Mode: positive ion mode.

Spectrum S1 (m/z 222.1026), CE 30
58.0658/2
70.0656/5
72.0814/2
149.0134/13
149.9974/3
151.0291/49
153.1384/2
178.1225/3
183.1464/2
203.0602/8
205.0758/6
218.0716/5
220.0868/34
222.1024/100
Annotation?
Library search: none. No confident formula. Mass differences fit NH3 to 205.0758. Fragments with one fitting formula: 70.0656 C4H8N+.

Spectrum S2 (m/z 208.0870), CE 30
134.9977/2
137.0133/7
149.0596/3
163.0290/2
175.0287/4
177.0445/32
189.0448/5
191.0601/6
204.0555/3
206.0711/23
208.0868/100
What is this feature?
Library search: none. No confident formula. Mass differences fit NH3 to 191.0601, CH5N to 177.0445.

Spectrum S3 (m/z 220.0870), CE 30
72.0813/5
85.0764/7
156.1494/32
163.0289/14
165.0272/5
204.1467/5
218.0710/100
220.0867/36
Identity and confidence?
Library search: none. No confident formula. Fragments with one fitting formula: 85.0764 C4H9N2+, 72.0813 C4H10N+.
